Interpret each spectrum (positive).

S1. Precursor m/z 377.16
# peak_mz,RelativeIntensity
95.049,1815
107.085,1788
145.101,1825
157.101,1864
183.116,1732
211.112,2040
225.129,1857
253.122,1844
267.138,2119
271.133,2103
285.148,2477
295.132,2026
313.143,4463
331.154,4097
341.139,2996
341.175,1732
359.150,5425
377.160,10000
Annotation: Low-mass fragments fit 157.101 C12H13+, 107.085 C8H11+, 95.049 C6H7O+. No confident formula. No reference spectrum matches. It comes off at 5.1 min.

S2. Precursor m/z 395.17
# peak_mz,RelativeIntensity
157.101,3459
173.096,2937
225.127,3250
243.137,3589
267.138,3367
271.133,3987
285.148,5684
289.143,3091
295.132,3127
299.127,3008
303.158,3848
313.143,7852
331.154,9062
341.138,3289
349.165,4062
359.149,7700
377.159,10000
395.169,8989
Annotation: Low-mass fragments fit 157.101 C12H13+. No confident formula. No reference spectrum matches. It comes off at 5.5 min.

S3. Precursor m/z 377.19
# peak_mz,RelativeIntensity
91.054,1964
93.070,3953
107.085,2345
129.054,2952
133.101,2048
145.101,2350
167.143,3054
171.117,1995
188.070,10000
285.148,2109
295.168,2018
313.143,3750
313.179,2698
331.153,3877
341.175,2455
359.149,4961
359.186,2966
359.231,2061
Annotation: Low-mass fragments fit 171.117 C13H15+, 167.143 C11H19O+, 129.054 C6H9O3+, 107.085 C8H11+, 93.070 C7H9+, 91.054 C7H7+. Often a marker: 91.054 (benzyl or tropylium); isomers are possible. No confident formula. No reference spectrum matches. It comes off at 6.3 min.

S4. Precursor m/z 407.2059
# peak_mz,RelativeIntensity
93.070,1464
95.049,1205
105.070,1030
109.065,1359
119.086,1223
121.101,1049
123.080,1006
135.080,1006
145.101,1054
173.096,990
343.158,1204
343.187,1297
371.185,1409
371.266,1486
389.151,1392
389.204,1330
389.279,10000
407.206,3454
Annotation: Low-mass fragments fit 135.080 C9H11O+, 123.080 C8H11O+, 121.101 C9H13+, 119.086 C9H11+, 109.065 C7H9O+, 105.070 C8H9+, 95.049 C6H7O+, 93.070 C7H9+. No confident formula. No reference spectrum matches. It comes off at 6.7 min.

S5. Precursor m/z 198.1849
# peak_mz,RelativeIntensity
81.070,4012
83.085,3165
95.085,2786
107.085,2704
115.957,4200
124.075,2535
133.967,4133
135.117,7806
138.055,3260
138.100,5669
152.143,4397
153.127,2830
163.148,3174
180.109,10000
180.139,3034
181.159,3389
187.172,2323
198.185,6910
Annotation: Low-mass fragments fit 153.127 C10H17O+, 152.143 C10H18N+, 95.085 C7H11+, 83.085 C6H11+, 81.070 C6H9+. No confident formula. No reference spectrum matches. It comes off at 7.3 min.

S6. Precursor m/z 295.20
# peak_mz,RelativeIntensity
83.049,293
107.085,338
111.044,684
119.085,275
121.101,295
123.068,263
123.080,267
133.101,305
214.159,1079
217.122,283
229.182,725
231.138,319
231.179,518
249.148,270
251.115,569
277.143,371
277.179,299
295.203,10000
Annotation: Low-mass fragments fit 123.080 C8H11O+, 121.101 C9H13+, 119.085 C9H11+, 111.044 C6H7O2+, 107.085 C8H11+, 83.049 C5H7O+. No confident formula. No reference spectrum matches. It comes off at 7.6 min.

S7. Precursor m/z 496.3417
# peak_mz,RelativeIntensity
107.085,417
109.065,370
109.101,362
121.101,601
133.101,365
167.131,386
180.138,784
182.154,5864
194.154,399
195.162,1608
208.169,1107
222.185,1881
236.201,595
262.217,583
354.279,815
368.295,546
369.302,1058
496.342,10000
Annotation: Low-mass fragments fit 121.101 C9H13+, 109.101 C8H13+, 109.065 C7H9O+, 107.085 C8H11+. No confident formula. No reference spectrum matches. It comes off at 7.8 min.

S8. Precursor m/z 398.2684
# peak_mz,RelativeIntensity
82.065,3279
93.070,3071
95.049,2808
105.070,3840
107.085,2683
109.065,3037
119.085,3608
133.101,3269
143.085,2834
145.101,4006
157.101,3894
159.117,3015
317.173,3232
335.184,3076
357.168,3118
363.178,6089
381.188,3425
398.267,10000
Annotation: Low-mass fragments fit 159.117 C12H15+, 157.101 C12H13+, 143.085 C11H11+, 119.085 C9H11+, 109.065 C7H9O+, 107.085 C8H11+, 105.070 C8H9+, 95.049 C6H7O+, 93.070 C7H9+, 82.065 C5H8N+. No confident formula. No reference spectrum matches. It comes off at 7.9 min.

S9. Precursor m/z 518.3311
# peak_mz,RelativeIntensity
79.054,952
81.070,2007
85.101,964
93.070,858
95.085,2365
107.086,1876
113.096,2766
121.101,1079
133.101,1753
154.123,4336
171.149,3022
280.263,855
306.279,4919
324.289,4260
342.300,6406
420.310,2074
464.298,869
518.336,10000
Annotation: Low-mass fragments fit 171.149 C9H19N2O+, 154.123 C9H16NO+, 121.101 C9H13+, 113.096 C7H13O+, 107.086 C8H11+, 95.085 C7H11+, 93.070 C7H9+, 85.101 C6H13+, 81.070 C6H9+, 79.054 C6H7+. No confident formula. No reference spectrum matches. It comes off at 8.2 min.

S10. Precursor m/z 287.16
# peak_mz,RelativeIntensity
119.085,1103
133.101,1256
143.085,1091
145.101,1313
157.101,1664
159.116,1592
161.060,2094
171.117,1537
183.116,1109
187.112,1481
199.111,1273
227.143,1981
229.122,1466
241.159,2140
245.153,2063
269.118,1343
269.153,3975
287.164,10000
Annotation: Low-mass fragments fit 159.116 C12H15+, 119.085 C9H11+. No confident formula. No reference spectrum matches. It comes off at 8.3 min.

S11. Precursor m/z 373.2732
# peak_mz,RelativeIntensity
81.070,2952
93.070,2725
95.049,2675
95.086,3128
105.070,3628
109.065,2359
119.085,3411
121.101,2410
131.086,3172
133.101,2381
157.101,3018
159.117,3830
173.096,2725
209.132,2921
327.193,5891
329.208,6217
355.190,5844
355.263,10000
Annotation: Low-mass fragments fit 159.117 C12H15+, 157.101 C12H13+, 131.086 C10H11+, 121.101 C9H13+, 119.085 C9H11+, 109.065 C7H9O+, 105.070 C8H9+, 95.086 C7H11+, 95.049 C6H7O+, 93.070 C7H9+, 81.070 C6H9+. No confident formula. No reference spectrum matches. It comes off at 8.7 min.

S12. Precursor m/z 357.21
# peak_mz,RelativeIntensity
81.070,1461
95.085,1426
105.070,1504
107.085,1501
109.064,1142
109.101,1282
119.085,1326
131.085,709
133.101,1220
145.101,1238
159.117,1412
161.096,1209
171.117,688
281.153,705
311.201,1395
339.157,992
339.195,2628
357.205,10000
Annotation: Low-mass fragments fit 171.117 C13H15+, 159.117 C12H15+, 131.085 C10H11+, 119.085 C9H11+, 109.101 C8H13+, 107.085 C8H11+, 105.070 C8H9+, 95.085 C7H11+, 81.070 C6H9+. No confident formula. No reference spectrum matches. It comes off at 8.8 min.

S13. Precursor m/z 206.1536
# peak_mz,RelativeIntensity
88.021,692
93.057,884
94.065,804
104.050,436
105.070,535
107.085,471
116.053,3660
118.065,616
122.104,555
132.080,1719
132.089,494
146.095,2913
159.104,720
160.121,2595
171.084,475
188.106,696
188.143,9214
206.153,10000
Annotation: Low-mass fragments fit 132.080 C9H10N+, 118.065 C8H8N+, 107.085 C8H11+, 105.070 C8H9+, 94.065 C6H8N+. No confident formula. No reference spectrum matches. It comes off at 9.0 min.

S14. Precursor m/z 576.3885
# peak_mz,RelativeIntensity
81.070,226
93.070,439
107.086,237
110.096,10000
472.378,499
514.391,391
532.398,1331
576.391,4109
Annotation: Low-mass fragments fit 110.096 C7H12N+. No confident formula. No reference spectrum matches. It comes off at 9.3 min.

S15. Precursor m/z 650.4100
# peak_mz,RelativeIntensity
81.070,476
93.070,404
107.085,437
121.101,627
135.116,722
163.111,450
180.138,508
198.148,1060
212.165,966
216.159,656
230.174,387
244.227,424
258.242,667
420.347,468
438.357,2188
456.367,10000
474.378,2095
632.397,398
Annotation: Low-mass fragments fit 135.116 C10H15+, 121.101 C9H13+. No confident formula. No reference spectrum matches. It comes off at 9.7 min.

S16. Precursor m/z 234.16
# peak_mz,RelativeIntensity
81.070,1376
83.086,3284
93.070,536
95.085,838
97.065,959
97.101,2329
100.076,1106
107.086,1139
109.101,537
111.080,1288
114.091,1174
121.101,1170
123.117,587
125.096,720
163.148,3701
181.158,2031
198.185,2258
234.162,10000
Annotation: Low-mass fragments fit 163.148 C12H19+, 125.096 C8H13O+, 123.117 C9H15+, 121.101 C9H13+, 114.091 C6H12NO+, 111.080 C7H11O+, 109.101 C8H13+, 107.086 C8H11+, 100.076 C5H10NO+, 97.101 C7H13+, 97.065 C6H9O+, 95.085 C7H11+, 93.070 C7H9+, 83.086 C6H11+, 81.070 C6H9+. No confident formula. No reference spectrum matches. It comes off at 9.8 min.

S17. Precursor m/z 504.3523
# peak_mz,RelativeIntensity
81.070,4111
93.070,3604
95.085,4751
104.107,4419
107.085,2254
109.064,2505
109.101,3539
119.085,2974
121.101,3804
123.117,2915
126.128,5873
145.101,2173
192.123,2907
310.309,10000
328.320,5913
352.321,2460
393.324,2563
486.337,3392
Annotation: Low-mass fragments fit 126.128 C8H16N+, 123.117 C9H15+, 121.101 C9H13+, 119.085 C9H11+, 109.101 C8H13+, 109.064 C7H9O+, 107.085 C8H11+, 104.107 C5H14NO+, 95.085 C7H11+, 93.070 C7H9+, 81.070 C6H9+. Often a marker: 104.107 (choline); isomers are possible. No confident formula. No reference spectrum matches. It comes off at 9.8 min.

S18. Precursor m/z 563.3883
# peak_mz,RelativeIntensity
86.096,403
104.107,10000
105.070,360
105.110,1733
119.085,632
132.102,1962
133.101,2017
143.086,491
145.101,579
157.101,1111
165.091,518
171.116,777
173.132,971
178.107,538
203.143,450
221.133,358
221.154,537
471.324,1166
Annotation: Low-mass fragments fit 173.132 C13H17+, 171.116 C13H15+, 157.101 C12H13+, 132.102 C6H14NO2+, 119.085 C9H11+, 104.107 C5H14NO+. Often a marker: 104.107 (choline); isomers are possible. No confident formula. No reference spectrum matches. It comes off at 10.1 min.

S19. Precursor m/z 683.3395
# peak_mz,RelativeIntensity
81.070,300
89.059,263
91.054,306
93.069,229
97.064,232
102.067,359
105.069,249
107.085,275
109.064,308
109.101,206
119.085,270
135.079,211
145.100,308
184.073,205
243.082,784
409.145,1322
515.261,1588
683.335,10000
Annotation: Low-mass fragments fit 119.085 C9H11+, 109.101 C8H13+, 107.085 C8H11+, 105.069 C8H9+, 93.069 C7H9+, 91.054 C7H7+, 81.070 C6H9+. Often a marker: 91.054 (benzyl or tropylium); isomers are possible. No confident formula. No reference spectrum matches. It comes off at 10.3 min.

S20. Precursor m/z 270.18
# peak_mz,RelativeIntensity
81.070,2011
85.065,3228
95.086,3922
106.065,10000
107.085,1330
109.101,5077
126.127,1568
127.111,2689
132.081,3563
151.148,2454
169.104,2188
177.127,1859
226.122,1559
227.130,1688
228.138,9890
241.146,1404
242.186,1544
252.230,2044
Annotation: Low-mass fragments fit 127.111 C8H15O+, 126.127 C8H16N+, 109.101 C8H13+, 107.085 C8H11+, 106.065 C7H8N+, 95.086 C7H11+, 85.065 C5H9O+, 81.070 C6H9+. No confident formula. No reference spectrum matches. It comes off at 10.5 min.

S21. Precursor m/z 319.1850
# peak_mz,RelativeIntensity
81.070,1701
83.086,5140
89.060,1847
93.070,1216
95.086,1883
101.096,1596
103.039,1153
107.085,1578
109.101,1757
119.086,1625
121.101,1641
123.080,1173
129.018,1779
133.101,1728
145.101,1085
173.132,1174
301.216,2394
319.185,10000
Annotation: Low-mass fragments fit 173.132 C13H17+, 129.018 C5H5O4+, 123.080 C8H11O+, 121.101 C9H13+, 119.086 C9H11+, 109.101 C8H13+, 107.085 C8H11+, 103.039 C4H7O3+, 101.096 C6H13O+, 95.086 C7H11+, 93.070 C7H9+, 89.060 C4H9O2+, 83.086 C6H11+, 81.070 C6H9+. Often a marker: 89.060 (polyethylene glycol unit); isomers are possible. No confident formula. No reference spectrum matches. It comes off at 10.6 min.

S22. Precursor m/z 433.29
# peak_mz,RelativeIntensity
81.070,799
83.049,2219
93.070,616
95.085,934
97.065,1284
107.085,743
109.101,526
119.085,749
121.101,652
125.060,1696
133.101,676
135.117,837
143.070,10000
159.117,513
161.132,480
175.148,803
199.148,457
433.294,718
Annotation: Low-mass fragments fit 159.117 C12H15+, 143.070 C7H11O3+, 135.117 C10H15+, 125.060 C7H9O2+, 121.101 C9H13+, 119.085 C9H11+, 109.101 C8H13+, 107.085 C8H11+, 97.065 C6H9O+, 95.085 C7H11+, 93.070 C7H9+, 83.049 C5H7O+, 81.070 C6H9+. No confident formula. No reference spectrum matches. It comes off at 10.8 min.

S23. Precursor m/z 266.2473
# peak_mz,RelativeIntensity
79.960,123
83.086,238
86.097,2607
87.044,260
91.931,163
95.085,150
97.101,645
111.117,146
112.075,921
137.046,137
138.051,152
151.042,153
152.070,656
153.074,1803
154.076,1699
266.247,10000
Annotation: Low-mass fragments fit 112.075 C6H10NO+, 111.117 C8H15+, 97.101 C7H13+, 95.085 C7H11+, 86.097 C5H12N+, 83.086 C6H11+. Often a marker: 86.097 (leucine or isoleucine immonium); isomers are possible. No confident formula. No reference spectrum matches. It comes off at 10.8 min.

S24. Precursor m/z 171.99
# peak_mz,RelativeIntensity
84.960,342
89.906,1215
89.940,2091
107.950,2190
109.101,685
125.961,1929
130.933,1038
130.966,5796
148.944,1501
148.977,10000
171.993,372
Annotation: Likely inorganic or metal-containing ion. (p = 0.80). It comes off at 13.6 min.
